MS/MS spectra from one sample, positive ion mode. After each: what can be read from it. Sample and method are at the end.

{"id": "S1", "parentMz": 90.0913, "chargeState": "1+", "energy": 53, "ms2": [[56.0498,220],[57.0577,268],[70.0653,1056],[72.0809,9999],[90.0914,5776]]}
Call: Likely Dimethylethanolamine, CN(C)CCO (C4H11NO, [M+H]+). Likely class: Organonitrogen compounds. Confidence 0.77. It comes off at 24.4 min.
Ranked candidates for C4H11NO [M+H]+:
- Dimethylethanolamine, CN(C)CCO, p=77%
- not listed, p=23%
Assigned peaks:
- 72.0809 C4H10N+ loss of H2O
- 90.0914 precursor

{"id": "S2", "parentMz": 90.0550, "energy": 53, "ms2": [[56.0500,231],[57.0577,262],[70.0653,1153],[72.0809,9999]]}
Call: The ion is C3H8NO2+. Much of the strong signal is not assigned to this ion. The spectrum may be mixed. It comes off at 24.4 min.

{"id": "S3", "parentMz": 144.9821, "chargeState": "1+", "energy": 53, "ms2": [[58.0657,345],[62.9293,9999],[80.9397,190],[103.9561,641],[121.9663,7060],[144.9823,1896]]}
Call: Reads as inorganic or metal-containing ion. Confidence 0.80. It comes off at 24.4 min.

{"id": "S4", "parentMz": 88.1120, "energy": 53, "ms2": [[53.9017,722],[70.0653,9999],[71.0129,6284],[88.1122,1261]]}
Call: Ion formula probably C5H14N+. The spectrum may be mixed. It comes off at 24.4 min.

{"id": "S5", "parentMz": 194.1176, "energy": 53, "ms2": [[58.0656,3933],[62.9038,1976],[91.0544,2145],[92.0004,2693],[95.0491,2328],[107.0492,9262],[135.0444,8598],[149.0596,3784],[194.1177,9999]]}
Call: Neutral losses: C2H7N to 149.0596, C3H9N to 135.0444. No formula scored well. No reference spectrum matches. It comes off at 24.4 min.

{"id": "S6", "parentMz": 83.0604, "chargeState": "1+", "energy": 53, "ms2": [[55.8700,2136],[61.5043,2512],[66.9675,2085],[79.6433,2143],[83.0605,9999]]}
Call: The ion is C4H7N2+. A better scan would help confirm this. It comes off at 24.5 min.

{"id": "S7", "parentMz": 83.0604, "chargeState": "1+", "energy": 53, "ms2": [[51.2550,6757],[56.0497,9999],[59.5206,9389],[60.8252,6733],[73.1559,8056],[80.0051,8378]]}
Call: C4H7N2+; most likely C4H6N2 as [M+H]+. No structure assigned. Much of the strong signal is not assigned to this ion. It comes off at 24.5 min.

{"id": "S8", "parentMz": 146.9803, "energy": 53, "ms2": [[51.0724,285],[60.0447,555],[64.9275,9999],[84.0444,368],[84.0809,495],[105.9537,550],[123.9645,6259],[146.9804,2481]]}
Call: Reads as inorganic or metal-containing ion. Confidence 0.80. It comes off at 24.5 min.

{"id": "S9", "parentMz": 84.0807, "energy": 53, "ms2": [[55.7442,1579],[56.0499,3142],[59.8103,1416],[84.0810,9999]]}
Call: C5H10N+; most likely C5H9N as [M+H]+. No structure assigned. A better scan would help confirm this. Confidence 0.72. The spectrum may be mixed. It comes off at 24.5 min.
Ranked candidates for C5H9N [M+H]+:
- Pentanenitrile, CCCCC#N, p=14%
- 2-Methylbutyronitrile, CCC(C)C#N, p=7%
- not listed, p=79%
Assigned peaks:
- 56.0499 C3H6N+ loss of C2H4
- 84.0810 precursor

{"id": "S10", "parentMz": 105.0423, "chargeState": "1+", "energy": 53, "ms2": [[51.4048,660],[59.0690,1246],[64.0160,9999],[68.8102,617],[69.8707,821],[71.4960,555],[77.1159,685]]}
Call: Ion formula probably C4H6N2Na+. Confidence 0.65. It comes off at 24.5 min.
Assigned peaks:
- 64.0160 C2H3NNa+ loss of C2H3N

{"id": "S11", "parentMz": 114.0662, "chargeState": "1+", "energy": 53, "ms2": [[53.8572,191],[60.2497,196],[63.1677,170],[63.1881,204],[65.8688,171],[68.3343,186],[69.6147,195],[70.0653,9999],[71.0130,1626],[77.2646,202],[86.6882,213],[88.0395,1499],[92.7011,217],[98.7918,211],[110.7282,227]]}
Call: C4H8N3O+; most likely C4H7N3O as [M+H]+. No structure assigned. It comes off at 24.5 min.

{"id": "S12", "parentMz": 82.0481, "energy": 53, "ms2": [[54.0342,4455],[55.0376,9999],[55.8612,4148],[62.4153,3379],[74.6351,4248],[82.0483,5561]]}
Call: The ion is C4H5N2+. The selected precursor is its M+1 isotope peak. It comes off at 24.5 min.

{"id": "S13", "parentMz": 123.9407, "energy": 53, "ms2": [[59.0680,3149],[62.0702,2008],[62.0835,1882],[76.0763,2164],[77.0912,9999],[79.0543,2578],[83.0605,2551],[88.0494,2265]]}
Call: No formula scored well. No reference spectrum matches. It comes off at 24.5 min.

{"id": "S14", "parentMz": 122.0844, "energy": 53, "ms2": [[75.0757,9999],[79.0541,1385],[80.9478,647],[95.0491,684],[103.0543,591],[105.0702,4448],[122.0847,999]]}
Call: No formula scored well. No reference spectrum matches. The spectrum may be mixed. It comes off at 24.5 min.

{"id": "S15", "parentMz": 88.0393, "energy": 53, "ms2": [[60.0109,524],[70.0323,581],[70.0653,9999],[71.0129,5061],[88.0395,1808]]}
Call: The ion is C3H6NO2+. The spectrum may be mixed. It comes off at 24.5 min.

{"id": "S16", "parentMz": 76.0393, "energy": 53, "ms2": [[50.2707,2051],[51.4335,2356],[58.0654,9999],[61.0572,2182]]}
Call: The ion is C2H6NO2+. A better scan would help confirm this. Much of the strong signal is not assigned to this ion. It comes off at 24.6 min.

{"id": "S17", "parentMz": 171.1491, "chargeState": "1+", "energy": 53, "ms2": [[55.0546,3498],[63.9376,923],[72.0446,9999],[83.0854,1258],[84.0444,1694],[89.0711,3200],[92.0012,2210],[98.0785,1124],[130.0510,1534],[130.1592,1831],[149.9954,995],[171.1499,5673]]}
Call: [M+H]+ of C9H18N2O; best candidate, uncertain: 3-Cyclohexyl-1,1-dimethylurea, CN(C)C(=O)NC1CCCCC1. Confidence 0.59. It comes off at 24.6 min.
Ranked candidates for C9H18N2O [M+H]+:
- 3-Cyclohexyl-1,1-dimethylurea, CN(C)C(=O)NC1CCCCC1, p=59%
- N,N,4,4,6-pentamethyl-5,6-dihydro-1,3-oxazin-2-amine, CC1CC(C)(C)N=C(N(C)C)O1, p=10%
- not listed, p=31%
Assigned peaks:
- 55.0546 C4H7+
- 72.0446 C3H6NO+ loss of C6H13N
- 83.0854 C6H11+ loss of C3H8N2O
- 84.0444 C4H6NO+ loss of C5H13N
- 89.0711 C3H9N2O+ loss of C6H10
- 171.1499 precursor

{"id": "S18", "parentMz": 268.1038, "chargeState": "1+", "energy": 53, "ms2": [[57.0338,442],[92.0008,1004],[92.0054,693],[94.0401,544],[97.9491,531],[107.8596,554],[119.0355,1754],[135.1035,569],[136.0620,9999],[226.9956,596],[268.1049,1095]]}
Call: [M+H]+ of C10H13N5O4; best candidate, uncertain: Adenosine, Nc1ncnc2c1ncn2C1OC(CO)C(O)C1O. Confidence 0.52. It comes off at 24.6 min.
Ranked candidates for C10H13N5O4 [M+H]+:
- Adenosine, Nc1ncnc2c1ncn2C1OC(CO)C(O)C1O, p=52%
- not listed, p=48%
Assigned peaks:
- 57.0338 C3H5O+
- 92.0008 C4N2O+•
- 94.0401 C4H4N3+
- 119.0355 C5H3N4+
- 136.0620 C5H6N5+
- 268.1049 precursor

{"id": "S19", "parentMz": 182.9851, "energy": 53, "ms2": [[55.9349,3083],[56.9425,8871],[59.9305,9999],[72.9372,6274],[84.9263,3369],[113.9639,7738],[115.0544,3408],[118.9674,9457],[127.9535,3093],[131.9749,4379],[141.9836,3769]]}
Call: Reads as inorganic or metal-containing ion. Confidence 0.80. It comes off at 24.6 min.

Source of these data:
Mass spectrometer: Thermo Q Exactive Orbitrap
Study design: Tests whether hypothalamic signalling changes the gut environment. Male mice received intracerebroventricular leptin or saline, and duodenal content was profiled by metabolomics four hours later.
Run type: blank
Study: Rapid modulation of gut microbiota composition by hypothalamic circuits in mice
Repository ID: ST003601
